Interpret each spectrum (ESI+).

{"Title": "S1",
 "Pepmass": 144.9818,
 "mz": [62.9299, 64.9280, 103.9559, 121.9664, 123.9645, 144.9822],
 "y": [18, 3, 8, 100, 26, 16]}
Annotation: Reads as inorganic or metal-containing ion. (p = 0.80). Retention time: 698 s.

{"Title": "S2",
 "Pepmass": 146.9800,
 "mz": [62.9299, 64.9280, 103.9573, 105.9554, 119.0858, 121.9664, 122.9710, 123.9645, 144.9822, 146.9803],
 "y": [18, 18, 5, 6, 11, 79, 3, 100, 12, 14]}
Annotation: Reads as inorganic or metal-containing ion. (p = 0.80). Retention time: 698 s.

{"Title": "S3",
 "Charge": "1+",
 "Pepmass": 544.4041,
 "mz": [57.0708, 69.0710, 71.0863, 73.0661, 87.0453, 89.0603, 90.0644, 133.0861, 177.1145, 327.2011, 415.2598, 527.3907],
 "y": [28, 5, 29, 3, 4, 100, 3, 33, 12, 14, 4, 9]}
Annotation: [M+NH4]+ of C26H54O10; best candidate, uncertain: CCCCCCCCOCCOCCOCCOCCOCCOCCOCCOCCOCCO. Class: Organooxygen compounds. (p = 0.56). Retention time: 698 s.
Candidates for C26H54O10 [M+NH4]+, with the chance of each: CCCCCCCCOCCOCCOCCOCCOCCOCCOCCOCCOCCO 0.56; CCCCC(CC)COCCOCCOCCOCCOCCOCCOCCOCCOCCO 0.07; something else 0.37
Annotated peaks: 57.0708 C4H9+; 69.0710 C5H9+; 71.0863 C5H11+; 89.0603 C4H9O2+; 133.0861 C6H13O3+; 177.1145 C11H15NO+•; 327.2011 C14H31O8+

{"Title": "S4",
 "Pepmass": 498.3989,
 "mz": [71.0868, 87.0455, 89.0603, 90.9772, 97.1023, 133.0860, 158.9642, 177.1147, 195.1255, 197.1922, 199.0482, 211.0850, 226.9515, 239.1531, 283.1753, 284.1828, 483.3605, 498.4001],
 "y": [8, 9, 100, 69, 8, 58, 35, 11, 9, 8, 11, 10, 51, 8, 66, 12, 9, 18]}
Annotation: By mass alone: 97.1023 C7H13+, 89.0603 C4H9O2+. Commonly read as 89.0603 (polyethylene glycol unit), though other structures fit. Retention time: 698 s.

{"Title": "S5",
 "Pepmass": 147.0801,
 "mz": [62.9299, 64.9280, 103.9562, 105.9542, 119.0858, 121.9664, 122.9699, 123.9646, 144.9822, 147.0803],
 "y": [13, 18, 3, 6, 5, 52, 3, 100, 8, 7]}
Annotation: Reads as inorganic or metal-containing ion. (p = 0.80). Retention time: 699 s.

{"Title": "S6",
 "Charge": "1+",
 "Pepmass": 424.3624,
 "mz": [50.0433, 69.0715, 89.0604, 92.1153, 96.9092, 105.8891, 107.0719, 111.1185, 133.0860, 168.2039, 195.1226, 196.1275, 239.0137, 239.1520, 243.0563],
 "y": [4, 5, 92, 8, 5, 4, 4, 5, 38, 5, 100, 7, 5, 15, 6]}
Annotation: Best ion formula, uncertain: C22H50NO6+. This spectrum alone may not be enough to confirm it. (p = 0.58). Retention time: 699 s.
Candidates for C22H46O6 [M+NH4]+, with the chance of each: Laureth-5, CCCCCCCCCCCCOCCOCCOCCOCCOCCO 0.13; CCCCCCCCCCC(C)OCCOCCOCCOCCOCCO 0.11; CCCCCCCCCC(CC)OCCOCCOCCOCCOCCO 0.05; something else 0.71
Annotated peaks: 195.1226 C8H19O5+

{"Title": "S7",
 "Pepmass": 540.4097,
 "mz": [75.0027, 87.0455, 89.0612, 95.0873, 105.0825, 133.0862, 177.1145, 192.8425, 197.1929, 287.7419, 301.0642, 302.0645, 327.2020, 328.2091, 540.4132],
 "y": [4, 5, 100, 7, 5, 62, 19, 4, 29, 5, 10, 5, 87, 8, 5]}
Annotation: Likely formula C27H54O9 ([M+NH4]+, ion C27H58NO9+). A better scan would help confirm this. (p = 0.90). Retention time: 699 s.
Annotated peaks: 133.0862 C6H13O3+; 177.1145 C11H15NO+•; 327.2020 C14H31O8+; 540.4132 precursor

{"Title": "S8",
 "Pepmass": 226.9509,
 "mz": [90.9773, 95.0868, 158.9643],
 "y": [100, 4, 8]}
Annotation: Likely salt cluster ion: C3HO4F3Na3+. (p = 0.97). Retention time: 700 s.

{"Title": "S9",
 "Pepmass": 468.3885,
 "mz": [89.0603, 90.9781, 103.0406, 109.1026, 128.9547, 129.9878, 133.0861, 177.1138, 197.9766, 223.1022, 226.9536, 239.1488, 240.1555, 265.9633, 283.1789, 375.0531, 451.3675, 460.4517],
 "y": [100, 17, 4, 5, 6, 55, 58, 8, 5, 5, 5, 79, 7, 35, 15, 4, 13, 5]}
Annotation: Best ion formula, uncertain: C24H54NO7+. (p = 0.51). Retention time: 700 s.
Candidates for C24H50O7 [M+NH4]+, with the chance of each: Hexaethylene glycol monododecyl ether, CCCCCCCCCCCCOCCOCCOCCOCCOCCOCCO 0.30; something else 0.70
Annotated peaks: 239.1488 C10H23O6+

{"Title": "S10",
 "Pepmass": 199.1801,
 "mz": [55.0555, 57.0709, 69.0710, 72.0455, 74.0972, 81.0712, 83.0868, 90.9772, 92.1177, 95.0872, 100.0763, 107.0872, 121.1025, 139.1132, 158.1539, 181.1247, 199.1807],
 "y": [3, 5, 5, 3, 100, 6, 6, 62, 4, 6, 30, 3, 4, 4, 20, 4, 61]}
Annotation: Best ion formula, uncertain: C11H23N2O+. (p = 0.61). Retention time: 700 s.
Candidates for C11H22N2O [M+H]+, with the chance of each: 3-cyclohexyl-1,1-diethylurea, CCN(CC)C(=O)NC1CCCCC1 0.49; something else 0.51
Annotated peaks: 57.0709 C4H9+ (C7H14N2O lost); 69.0710 C5H9+ (C6H14N2O lost); 74.0972 C4H12N+ (C7H11NO lost); 100.0763 C5H10NO+ (C6H13N lost); 121.1025 C9H13+ (C2H10N2O lost); 158.1539 C9H20NO+ (C2H3N lost); 199.1807 precursor

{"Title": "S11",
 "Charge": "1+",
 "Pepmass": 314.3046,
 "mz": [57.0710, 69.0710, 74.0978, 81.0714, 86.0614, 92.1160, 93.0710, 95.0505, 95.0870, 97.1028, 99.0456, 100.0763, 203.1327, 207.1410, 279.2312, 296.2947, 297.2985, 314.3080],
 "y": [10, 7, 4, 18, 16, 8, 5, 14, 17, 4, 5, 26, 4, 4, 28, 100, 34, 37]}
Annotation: The ion is C19H40NO2+. A better scan would help confirm this. Retention time: 701 s.

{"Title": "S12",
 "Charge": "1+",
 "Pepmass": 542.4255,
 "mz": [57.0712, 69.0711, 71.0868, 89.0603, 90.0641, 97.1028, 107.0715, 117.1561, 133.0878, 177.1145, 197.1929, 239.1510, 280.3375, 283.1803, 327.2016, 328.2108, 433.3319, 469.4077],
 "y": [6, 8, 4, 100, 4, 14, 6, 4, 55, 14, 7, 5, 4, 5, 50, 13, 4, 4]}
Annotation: Likely formula C27H56O9 ([M+NH4]+, ion C27H60NO9+). Class: Organooxygen compounds. A better scan would help confirm this. (p = 0.89). Retention time: 701 s.
Candidates for C27H56O9 [M+NH4]+, with the chance of each: CCCCCCCCCCCOCCOCCOCCOCCOCCOCCOCCOCCO 0.15; CCCCCCCCCC(C)OCCOCCOCCOCCOCCOCCOCCOCCO (in silico) 0.08; CCCCCCCCC(CC)OCCOCCOCCOCCOCCOCCOCCOCCO (in silico) 0.03; something else 0.74
Annotated peaks: 89.0603 C4H9O2+; 107.0715 C4H11O3+; 177.1145 C11H15NO+•; 327.2016 C14H31O8+

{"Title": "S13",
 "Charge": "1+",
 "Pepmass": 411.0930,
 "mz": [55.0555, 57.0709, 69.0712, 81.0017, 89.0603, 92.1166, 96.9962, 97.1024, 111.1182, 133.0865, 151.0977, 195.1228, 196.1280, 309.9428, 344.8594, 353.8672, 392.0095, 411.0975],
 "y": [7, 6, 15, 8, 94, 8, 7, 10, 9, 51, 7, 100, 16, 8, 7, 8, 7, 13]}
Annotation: Ranked ion formulas (unconfirmed): C19H23O6S2+, score 0.75. The first would be C19H22O6S2 as [M+H]+. If C19H23O6S2+: main product ions: 151.0977 C6H15O4+, 133.0865 C6H13O3+, 96.9962 CH5O3S+, 89.0603 C4H9O2+, 81.0017 CH5O2S+, 57.0709 C4H9+. Retention time: 701 s.

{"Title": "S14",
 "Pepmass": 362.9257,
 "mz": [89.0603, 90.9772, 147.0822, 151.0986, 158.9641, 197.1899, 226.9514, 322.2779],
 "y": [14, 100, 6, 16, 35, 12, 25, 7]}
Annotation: Likely salt cluster ion: C5H5O10Na6+. (p = 0.94). Retention time: 702 s.

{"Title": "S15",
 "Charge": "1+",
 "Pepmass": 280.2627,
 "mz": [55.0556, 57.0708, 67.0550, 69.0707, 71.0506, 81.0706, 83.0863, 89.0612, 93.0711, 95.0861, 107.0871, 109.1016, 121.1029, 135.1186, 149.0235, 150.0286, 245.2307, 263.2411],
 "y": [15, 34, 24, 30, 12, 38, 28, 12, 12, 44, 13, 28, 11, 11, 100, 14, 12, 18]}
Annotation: By mass alone: 109.1016 C8H13+, 95.0861 C7H11+, 83.0863 C6H11+, 81.0706 C6H9+, 69.0707 C5H9+, 67.0550 C5H7+, 57.0708 C4H9+. Retention time: 702 s.

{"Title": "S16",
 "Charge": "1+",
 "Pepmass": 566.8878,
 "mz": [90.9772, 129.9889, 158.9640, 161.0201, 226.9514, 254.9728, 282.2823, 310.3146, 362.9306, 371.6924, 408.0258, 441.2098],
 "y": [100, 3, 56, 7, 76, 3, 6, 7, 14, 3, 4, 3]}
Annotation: Reads as inorganic or metal-containing ion. (p = 0.80). Retention time: 703 s.

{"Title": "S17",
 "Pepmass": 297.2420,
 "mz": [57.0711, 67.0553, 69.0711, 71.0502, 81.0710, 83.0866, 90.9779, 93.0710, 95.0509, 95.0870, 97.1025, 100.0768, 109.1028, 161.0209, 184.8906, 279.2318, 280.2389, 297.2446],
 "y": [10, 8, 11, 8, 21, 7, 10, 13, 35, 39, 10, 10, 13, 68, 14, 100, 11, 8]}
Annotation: The ion is C18H33O3+. Retention time: 703 s.

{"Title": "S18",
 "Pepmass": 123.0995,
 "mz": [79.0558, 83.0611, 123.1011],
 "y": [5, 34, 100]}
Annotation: Best ion formula, uncertain: C8H12N+. What was isolated is the M+1 isotope of that ion. Retention time: 703 s.

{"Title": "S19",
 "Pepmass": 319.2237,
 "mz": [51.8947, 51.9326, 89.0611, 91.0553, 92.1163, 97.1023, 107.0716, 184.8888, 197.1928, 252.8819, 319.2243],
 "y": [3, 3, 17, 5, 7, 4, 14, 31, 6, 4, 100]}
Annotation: The ion is C18H32NaO3+. Another ion of the same compound would help confirm this. Retention time: 703 s.

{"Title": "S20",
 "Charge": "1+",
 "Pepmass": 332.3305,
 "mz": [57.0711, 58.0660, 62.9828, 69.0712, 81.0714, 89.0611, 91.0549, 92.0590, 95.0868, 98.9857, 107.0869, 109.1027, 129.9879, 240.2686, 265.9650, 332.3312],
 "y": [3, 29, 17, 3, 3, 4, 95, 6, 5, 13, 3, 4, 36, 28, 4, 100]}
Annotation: [M]+ of C23H42N; a weak lead is Benzyl-dimethyl-tetradecylammonium, CCCCCCCCCCCCCC[N+](C)(C)Cc1ccccc1 or something close to it. Class: Benzene and substituted derivatives. A better scan would help confirm this. (p = 0.51). Retention time: 704 s.
Candidates for C23H42N [M]+, with the chance of each: Benzyl-dimethyl-tetradecylammonium, CCCCCCCCCCCCCC[N+](C)(C)Cc1ccccc1 0.51; something else 0.49
Annotated peaks: 58.0660 C3H8N+; 91.0549 C7H7+; 240.2686 C16H34N+ (C7H8 lost); 332.3312 precursor

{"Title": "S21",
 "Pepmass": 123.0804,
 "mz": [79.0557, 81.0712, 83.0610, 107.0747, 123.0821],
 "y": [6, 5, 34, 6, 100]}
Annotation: Best ion formula, uncertain: C8H11O+. Retention time: 704 s.

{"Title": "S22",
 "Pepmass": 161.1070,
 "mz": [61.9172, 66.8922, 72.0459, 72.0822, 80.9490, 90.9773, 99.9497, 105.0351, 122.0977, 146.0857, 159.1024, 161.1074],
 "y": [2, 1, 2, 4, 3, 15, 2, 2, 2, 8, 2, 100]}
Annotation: Best ion formula, uncertain: C10H13N2+. A better scan would help confirm this. Retention time: 704 s.

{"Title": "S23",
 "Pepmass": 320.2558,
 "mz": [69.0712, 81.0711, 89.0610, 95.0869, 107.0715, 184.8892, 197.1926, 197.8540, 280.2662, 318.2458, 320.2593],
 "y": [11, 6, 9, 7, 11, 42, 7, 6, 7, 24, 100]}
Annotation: Best ion formula, uncertain: C20H34NO2+. Retention time: 705 s.

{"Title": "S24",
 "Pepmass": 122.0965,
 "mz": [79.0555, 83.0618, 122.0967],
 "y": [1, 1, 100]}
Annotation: Best ion formula, uncertain: C8H12N+. A better scan would help confirm this. Retention time: 706 s.

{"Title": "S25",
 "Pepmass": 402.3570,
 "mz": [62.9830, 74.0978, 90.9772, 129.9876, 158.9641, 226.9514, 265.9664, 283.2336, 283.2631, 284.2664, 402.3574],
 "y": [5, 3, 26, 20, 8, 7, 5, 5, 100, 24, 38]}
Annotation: Best ion formula, uncertain: C23H48NO4+. (p = 0.60). Retention time: 706 s.
Candidates, with the chance of each: 2-hexadecanoyloxyethyl-bis(2-hydroxyethyl)-methylazanium, CCCCCCCCCCCCCCCC(=O)OCC[N+](C)(CCO)CCO as [M]+ 0.37; 2-(2-prop-2-enoxyethoxy)ethyl hexadecanoate, C=CCOCCOCCOC(=O)CCCCCCCCCCCCCCC as [M+NH4]+ 0.04; something else 0.59
Annotated peaks: 283.2631 C18H35O2+ (C5H13NO2 lost); 402.3574 precursor

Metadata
Source given for the study: Law enforcement seizures, Powder
Study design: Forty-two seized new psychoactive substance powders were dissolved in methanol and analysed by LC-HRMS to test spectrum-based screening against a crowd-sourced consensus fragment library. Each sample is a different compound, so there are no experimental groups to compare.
Extract: methanol
Material: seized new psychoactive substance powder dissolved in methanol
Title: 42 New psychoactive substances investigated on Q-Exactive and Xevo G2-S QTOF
Tags: new psychoactive substances, NPS, data dependent acquisition, data independent acquisition
MassIVE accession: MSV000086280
